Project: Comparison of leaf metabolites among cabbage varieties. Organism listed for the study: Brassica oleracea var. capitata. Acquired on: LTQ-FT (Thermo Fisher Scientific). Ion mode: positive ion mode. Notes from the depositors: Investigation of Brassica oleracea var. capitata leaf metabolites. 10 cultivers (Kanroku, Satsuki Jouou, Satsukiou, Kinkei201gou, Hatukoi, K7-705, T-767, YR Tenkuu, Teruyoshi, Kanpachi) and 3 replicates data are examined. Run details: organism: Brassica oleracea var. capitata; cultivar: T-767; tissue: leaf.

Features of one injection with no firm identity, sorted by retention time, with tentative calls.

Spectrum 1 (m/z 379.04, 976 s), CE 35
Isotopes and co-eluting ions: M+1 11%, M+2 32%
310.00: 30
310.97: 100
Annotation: Reads as inorganic or metal-containing ion. This scan alone may not settle the call.

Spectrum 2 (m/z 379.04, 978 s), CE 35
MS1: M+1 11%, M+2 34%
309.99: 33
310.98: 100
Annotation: Reads as inorganic or metal-containing ion. This scan alone may not settle the call.

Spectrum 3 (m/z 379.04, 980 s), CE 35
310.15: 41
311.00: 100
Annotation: Reads as inorganic or metal-containing ion. This scan alone may not settle the call.

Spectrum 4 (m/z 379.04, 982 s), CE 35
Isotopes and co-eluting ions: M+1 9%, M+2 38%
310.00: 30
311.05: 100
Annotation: Reads as inorganic or metal-containing ion. This scan alone may not settle the call.

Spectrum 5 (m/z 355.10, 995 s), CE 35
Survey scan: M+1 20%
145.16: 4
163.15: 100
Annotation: The ion is C16H19O9+. This scan alone may not settle the call.

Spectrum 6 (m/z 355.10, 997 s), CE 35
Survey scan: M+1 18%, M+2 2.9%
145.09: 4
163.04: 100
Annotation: The ion is C16H19O9+. This scan alone may not settle the call.

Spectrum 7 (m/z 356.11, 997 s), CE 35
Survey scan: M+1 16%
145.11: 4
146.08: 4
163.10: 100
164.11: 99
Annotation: Best ion formula, uncertain: C16H19O9+. The selected precursor is its M+1 isotope peak.

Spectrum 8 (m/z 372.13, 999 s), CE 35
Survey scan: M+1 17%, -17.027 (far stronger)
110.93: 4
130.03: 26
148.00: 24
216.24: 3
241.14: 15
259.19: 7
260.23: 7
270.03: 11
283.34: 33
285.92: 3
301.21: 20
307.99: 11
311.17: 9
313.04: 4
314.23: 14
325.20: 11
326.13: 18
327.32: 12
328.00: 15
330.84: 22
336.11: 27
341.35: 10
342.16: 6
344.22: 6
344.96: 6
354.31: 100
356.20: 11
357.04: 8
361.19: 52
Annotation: The ion is C16H22NO9+. Another ion of the same compound would help confirm this.

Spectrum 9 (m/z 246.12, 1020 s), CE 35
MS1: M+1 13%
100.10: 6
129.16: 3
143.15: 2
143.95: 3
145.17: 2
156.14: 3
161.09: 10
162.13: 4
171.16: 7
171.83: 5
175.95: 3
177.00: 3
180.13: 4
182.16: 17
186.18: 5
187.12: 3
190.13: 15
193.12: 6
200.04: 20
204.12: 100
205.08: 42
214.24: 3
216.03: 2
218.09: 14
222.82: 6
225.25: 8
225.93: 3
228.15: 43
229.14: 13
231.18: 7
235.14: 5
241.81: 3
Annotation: Best ion formula, uncertain: C13H16N3O2+. This scan alone may not settle the call.

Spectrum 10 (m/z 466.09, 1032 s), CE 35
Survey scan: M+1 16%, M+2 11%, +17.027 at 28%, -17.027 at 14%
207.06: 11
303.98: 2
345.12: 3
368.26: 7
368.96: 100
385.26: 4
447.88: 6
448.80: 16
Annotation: Reads as inorganic or metal-containing ion. This scan alone may not settle the call.

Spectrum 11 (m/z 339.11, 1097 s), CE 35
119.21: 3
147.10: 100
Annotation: Reads as siloxane background ion. This scan alone may not settle the call.

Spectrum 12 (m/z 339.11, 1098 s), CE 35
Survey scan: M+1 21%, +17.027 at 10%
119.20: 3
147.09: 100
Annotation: Reads as siloxane background ion. This scan alone may not settle the call.

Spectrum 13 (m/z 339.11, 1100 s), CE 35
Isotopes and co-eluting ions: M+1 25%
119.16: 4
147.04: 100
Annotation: Reads as siloxane background ion. This scan alone may not settle the call.

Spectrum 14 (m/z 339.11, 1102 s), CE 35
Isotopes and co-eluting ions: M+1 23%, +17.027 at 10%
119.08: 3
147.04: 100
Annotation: Reads as siloxane background ion. This scan alone may not settle the call.

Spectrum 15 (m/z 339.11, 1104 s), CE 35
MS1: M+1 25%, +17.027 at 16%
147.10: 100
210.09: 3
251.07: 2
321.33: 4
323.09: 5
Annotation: Reads as siloxane background ion. This scan alone may not settle the call.

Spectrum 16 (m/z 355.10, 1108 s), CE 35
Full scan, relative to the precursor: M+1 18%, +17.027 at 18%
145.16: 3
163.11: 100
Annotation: [M+H]+ of C16H18O9; probably Chlorogenic Acid, O=C(C=Cc1ccc(O)c(O)c1)OC1CC(O)(C(=O)O)CC(O)C1O or a near isomer. This scan alone may not settle the call.
Candidates for C16H18O9 [M+H]+, with the chance of each: Chlorogenic Acid, O=C(C=Cc1ccc(O)c(O)c1)OC1CC(O)(C(=O)O)CC(O)C1O: 43%; Cryptochlorogenic acid, O=C(C=Cc1ccc(O)c(O)c1)OC1C(O)CC(O)(C(=O)O)CC1O: 10%; 1-Caffeoylquinic acid, O=C(C=Cc1ccc(O)c(O)c1)OC1(C(=O)O)CC(O)C(O)C(O)C1: 8%; O=C(C=Cc1ccc(O)c(O)c1)OC1CC(O)C(C(=O)O)C(O)C1O: 3%; O=C(C=Cc1ccc(O)c(O)c1)OC(=O)C1(O)CC(O)C(O)C(O)C1: 3%; not listed: 33%
